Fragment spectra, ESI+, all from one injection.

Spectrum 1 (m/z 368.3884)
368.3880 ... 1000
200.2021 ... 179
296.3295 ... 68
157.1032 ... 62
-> Best ion formula, uncertain: C24H50NO+. A better scan would help confirm this. Observed at 8.9 min.

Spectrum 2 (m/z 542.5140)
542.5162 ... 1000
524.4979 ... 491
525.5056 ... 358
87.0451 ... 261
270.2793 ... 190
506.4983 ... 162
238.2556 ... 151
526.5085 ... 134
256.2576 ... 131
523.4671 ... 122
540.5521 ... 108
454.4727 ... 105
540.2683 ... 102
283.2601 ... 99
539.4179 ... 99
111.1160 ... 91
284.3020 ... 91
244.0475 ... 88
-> Composition C33H68NO4+; not identified further. A better scan would help confirm this. Observed at 9.2 min.

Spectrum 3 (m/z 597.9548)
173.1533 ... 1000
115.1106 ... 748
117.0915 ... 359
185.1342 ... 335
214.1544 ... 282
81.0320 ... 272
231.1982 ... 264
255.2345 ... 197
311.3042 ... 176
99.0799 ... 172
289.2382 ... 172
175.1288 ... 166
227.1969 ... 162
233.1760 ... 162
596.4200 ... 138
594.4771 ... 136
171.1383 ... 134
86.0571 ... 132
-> Fragments with one fitting formula: 171.1383 C10H19O2+, 117.0915 C6H13O2+. Observed at 8.9 min.

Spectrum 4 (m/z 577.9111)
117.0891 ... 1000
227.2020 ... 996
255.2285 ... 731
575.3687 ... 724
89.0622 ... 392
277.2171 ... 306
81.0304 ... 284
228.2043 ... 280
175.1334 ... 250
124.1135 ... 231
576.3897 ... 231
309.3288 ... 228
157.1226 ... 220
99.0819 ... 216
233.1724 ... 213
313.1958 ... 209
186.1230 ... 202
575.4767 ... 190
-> Fragments with one fitting formula: 157.1226 C9H17O2+. Observed at 9.2 min.

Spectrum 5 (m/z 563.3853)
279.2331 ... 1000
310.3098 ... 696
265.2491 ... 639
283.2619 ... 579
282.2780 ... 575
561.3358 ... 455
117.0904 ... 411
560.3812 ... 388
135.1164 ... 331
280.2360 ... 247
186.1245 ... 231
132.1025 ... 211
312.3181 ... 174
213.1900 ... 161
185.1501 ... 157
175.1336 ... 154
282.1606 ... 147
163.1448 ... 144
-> Fragments with one fitting formula: 135.1164 C10H15+, 132.1025 C6H14NO2+. Observed at 9.1 min.

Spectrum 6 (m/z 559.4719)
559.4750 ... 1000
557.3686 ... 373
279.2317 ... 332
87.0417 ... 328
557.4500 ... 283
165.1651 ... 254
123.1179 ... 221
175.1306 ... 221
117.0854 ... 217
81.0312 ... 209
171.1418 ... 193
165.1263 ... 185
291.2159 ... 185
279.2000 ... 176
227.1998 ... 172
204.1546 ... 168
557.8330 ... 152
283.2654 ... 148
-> Best ion formula, uncertain: C36H63O4+. A better scan would help confirm this. Observed at 8.9 min.

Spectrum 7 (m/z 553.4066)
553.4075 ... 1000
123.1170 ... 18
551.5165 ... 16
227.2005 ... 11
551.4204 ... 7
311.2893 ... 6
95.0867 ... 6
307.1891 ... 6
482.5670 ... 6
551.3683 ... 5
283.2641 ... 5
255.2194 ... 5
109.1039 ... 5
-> Best ion formula, uncertain: C30H58NaO7+. Another ion of the same compound would help confirm this. Observed at 8.9 min.

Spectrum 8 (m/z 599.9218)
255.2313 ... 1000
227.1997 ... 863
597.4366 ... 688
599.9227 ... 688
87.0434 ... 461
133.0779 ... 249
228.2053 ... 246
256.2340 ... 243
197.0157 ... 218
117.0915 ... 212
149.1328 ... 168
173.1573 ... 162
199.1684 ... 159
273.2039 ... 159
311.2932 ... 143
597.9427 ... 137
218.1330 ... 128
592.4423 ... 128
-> Fragments with one fitting formula: 149.1328 C11H17+, 117.0915 C6H13O2+, 87.0434 C4H7O2+. Observed at 9.2 min.

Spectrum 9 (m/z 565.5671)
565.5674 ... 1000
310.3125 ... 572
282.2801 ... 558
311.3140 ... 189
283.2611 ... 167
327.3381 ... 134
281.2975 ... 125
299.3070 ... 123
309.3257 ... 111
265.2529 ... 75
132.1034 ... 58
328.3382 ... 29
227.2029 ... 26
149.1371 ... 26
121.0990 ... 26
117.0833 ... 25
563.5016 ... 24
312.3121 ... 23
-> Composition C36H73N2O2+; not identified further. A better scan would help confirm this. Observed at 9.1 min.

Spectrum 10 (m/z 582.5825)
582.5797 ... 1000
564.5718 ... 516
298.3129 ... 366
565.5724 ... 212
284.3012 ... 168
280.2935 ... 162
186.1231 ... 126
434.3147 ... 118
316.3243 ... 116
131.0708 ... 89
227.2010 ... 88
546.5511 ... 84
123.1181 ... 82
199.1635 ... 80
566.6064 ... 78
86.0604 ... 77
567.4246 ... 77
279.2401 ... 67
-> Probably Cer 37:0;O2, C37H75NO3, as [M+H]+. Observed at 9.0 min.

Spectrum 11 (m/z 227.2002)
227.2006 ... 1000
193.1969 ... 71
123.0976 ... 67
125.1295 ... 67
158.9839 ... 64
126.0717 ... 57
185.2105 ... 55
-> Best ion formula, uncertain: C14H27O2+. A better scan would help confirm this. Observed at 9.1 min.

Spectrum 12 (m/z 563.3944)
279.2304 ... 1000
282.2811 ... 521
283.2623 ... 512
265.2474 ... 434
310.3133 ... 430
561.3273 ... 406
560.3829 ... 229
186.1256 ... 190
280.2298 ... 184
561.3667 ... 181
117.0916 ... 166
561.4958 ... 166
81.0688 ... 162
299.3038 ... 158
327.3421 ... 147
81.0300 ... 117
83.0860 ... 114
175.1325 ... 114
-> Best ion formula, uncertain: C33H55O7+. Much of the strong signal is not assigned to this ion. Observed at 9.1 min.

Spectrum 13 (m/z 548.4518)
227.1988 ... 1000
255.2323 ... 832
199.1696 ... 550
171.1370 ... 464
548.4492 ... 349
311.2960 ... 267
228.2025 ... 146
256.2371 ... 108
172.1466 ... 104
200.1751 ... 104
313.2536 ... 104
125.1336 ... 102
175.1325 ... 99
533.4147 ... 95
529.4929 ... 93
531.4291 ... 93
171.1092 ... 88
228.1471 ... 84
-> Best ion formula, uncertain: C30H62NO7+. A better scan would help confirm this. Confidence 0.78. Observed at 8.9 min.
Assigned peaks: 171.1370 C10H19O2+; 175.1325 C9H19O3+; 199.1696 C12H23O2+; 227.1988 C14H27O2+; 255.2323 C16H31O2+; 548.4492 precursor

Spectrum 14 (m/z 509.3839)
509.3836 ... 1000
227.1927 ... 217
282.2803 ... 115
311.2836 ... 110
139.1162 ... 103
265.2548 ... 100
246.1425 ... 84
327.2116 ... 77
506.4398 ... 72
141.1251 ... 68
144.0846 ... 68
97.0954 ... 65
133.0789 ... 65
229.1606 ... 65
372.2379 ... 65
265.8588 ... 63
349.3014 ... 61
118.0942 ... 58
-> Best ion formula, uncertain: C30H53O6+. A better scan would help confirm this. Observed at 8.9 min.

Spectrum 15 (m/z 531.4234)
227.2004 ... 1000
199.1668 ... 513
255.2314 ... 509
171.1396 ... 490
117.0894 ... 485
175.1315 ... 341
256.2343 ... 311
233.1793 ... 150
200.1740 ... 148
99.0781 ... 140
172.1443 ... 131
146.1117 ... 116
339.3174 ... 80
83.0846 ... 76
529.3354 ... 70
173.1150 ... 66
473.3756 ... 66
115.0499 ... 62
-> Best ion formula, uncertain: C30H59O7+. Observed at 8.9 min.

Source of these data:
Organism or sample type: Homo sapiens
Mass spectrometer: maXis
Study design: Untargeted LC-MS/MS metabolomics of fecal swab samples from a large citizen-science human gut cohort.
Sample: extract: 90% ethanol, resuspended in 50% methanol; material: feces
Project: AmericanGut3K dataset
Tags: Fecal
